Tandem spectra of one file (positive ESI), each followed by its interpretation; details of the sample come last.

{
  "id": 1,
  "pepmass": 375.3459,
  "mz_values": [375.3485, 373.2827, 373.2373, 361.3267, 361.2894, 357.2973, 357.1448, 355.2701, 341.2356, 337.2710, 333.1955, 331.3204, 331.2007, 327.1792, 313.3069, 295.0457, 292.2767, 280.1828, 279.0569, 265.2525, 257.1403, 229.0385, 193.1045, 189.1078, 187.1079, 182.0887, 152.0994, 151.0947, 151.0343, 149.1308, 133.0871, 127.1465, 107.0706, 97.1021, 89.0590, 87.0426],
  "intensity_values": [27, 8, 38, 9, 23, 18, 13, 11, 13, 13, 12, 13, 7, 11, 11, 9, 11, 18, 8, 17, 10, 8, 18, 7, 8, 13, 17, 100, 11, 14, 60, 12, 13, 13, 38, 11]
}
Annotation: Likely formula C22H46O4 ([M+H]+, ion C22H47O4+). Retention 7.7 min.

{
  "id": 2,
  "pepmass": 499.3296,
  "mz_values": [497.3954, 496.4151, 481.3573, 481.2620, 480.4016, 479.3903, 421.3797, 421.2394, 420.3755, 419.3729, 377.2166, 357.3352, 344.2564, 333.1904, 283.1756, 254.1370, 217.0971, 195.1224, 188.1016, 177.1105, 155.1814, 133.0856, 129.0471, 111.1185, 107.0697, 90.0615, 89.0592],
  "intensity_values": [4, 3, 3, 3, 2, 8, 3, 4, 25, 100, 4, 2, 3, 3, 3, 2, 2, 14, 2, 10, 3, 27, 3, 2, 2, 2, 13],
  "annotation": ["", "", "", "", "", "", "", "", "", "C24H51O5+ (loss of SO3)", "", "", "", "", "", "", "", "C8H19O5+", "", "C8H17O4+", "", "C6H13O3+", "", "", "", "", "C4H9O2+"]
}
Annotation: Ion formula probably C24H51O8S+. Retention 7.8 min.
Possible structures for C24H50O8S [M+H]+ (probability): CCCCCCCCCCCCCCCCOCCOCCOCCOCCOS(=O)(=O)O, p=0.38 | CCCCCCCCCCCCCCOCCOCCOCCOCC(CC)OS(=O)(=O)O, p=0.03 | other, p=0.59

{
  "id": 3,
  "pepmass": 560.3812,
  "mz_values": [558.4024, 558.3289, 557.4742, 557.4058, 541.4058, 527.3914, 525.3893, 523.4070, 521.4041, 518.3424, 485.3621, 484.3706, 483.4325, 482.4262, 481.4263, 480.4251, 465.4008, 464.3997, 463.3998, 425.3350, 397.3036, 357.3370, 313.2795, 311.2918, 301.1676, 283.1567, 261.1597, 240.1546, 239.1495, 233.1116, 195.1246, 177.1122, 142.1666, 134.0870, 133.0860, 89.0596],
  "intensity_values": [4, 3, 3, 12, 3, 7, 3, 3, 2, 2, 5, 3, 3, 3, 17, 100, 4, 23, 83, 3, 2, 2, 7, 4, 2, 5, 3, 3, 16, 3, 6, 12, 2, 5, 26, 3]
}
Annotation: Ion formula probably C29H54NO9+. The call may need more than this one scan. Retention 7.9 min.

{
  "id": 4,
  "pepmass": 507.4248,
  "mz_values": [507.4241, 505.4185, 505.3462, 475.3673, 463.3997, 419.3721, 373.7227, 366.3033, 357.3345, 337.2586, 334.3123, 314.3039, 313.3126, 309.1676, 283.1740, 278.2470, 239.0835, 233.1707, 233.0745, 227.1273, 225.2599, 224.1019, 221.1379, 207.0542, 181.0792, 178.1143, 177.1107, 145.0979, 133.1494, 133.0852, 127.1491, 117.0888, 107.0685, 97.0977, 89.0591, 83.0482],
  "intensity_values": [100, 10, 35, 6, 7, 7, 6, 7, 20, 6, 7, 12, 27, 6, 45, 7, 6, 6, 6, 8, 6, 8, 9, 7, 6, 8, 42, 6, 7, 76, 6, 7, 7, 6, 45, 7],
  "annotation": ["precursor", "", "", "", "C26H55O6+ (loss of C2H4O)", "C24H51O5+ (loss of C4H8O2)", "", "", "C22H45O3+", "C17H37O6+", "", "", "", "", "C12H27O7+", "", "", "", "", "C12H19O4+", "", "", "", "", "", "", "", "", "", "", "", "", "C4H11O3+", "", "", "C5H7O+"]
}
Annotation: Likely formula C28H58O7 ([M+H]+, ion C28H59O7+). Retention 8.3 min.
Possible structures for C28H58O7 [M+H]+ (probability): CCCCCCCCCCCCCCCCOCCOCCOCCOCCOCCOCCO, p=0.38 | CCCCCCCCCCOCCOCCOCCOCCOCCOCCOCCCCCC, p=0.04 | CCCCCCCCCCCCOCCOCCOCCOCCOCCOCCCCCCO, p=0.04 | CCCCCCCCOCCOCCOCCOCCOCCOCCOCCCCCCCC, p=0.04 | other, p=0.50

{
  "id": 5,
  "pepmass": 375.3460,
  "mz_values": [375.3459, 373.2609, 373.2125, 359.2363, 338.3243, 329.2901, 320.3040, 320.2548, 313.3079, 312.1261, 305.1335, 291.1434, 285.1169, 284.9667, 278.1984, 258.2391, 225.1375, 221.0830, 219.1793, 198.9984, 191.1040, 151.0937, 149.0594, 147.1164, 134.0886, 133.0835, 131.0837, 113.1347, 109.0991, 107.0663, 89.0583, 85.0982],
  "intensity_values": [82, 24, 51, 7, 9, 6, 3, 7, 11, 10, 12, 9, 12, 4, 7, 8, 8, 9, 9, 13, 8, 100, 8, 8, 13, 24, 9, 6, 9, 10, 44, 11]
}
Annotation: Likely formula C22H46O4 ([M+H]+, ion C22H47O4+). Much of the strong signal is not assigned to this ion. Retention 8.3 min.

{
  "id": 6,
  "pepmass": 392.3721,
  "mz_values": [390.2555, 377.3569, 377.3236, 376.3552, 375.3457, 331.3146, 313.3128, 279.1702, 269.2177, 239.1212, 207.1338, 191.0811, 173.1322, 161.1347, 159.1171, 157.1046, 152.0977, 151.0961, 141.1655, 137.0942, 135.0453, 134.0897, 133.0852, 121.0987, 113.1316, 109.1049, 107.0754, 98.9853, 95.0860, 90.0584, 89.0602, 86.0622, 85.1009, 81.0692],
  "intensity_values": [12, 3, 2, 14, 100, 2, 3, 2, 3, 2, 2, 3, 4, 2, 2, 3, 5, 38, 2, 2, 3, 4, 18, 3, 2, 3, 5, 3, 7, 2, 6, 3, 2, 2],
  "annotation": ["", "", "", "", "C22H47O4+ (loss of NH3)", "", "", "", "", "", "", "", "", "", "", "", "", "C6H15O4+", "", "", "", "", "", "", "", "", "", "", "C7H11+", "", "", "", "", ""]
}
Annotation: Likely formula C22H46O4 ([M+NH4]+, ion C22H50NO4+). Retention 8.3 min.
Possible structures for C22H46O4 [M+NH4]+ (probability): 2-[2-(2-hexadecoxyethoxy)ethoxy]ethanol, CCCCCCCCCCCCCCCCOCCOCCOCCO, p=0.46 | other, p=0.54

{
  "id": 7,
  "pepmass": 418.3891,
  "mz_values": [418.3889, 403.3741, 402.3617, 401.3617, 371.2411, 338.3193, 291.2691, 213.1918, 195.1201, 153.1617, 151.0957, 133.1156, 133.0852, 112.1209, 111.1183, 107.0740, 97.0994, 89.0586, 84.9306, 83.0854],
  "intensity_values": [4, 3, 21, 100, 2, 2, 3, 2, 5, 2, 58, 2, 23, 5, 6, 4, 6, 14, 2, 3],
  "annotation": ["precursor", "", "", "C24H49O4+ (loss of NH3)", "", "", "", "", "", "", "C6H15O4+", "", "", "", "", "", "", "", "", ""]
}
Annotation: Tentatively 2-[2-[2-[(Z)-octadec-9-enoxy]ethoxy]ethoxy]ethanol, CCCCCCCCC=CCCCCCCCCOCCOCCOCCO or a related isomer (C24H48O4, [M+NH4]+). Retention 8.4 min.
Possible structures for C24H48O4 [M+NH4]+ (probability): 2-[2-[2-[(Z)-octadec-9-enoxy]ethoxy]ethoxy]ethanol, CCCCCCCCC=CCCCCCCCCOCCOCCOCCO, p=0.63 | other, p=0.37

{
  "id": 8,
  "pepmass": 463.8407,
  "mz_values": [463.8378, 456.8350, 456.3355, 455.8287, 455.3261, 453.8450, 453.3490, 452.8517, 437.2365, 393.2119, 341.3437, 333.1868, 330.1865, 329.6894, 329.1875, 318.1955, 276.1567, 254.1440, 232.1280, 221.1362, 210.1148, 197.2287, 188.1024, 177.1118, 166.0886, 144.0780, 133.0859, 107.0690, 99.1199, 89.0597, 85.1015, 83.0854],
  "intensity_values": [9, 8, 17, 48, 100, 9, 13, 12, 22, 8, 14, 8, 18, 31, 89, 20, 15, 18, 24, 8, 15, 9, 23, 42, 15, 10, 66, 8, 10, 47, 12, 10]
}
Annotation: By mass alone: 107.0690 C4H11O3+, 89.0597 C4H9O2+, 85.1015 C6H13+, 83.0854 C6H11+. Retention 8.7 min.

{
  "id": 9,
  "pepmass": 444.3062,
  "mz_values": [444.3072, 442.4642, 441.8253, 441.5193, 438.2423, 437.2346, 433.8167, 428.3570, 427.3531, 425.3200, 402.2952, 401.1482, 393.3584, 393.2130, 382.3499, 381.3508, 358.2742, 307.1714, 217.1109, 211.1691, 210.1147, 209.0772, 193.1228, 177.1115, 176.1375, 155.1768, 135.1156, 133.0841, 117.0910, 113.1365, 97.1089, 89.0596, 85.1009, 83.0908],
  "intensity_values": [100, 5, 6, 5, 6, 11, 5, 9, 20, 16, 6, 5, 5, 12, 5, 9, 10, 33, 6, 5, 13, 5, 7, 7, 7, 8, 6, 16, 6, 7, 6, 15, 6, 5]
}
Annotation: Losses from the precursor: C2H2O to 402.2952. By mass alone: 89.0596 C4H9O2+, 85.1009 C6H13+. Retention 8.7 min.

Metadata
Study organism: Homo sapiens
MS platform: maXis
Study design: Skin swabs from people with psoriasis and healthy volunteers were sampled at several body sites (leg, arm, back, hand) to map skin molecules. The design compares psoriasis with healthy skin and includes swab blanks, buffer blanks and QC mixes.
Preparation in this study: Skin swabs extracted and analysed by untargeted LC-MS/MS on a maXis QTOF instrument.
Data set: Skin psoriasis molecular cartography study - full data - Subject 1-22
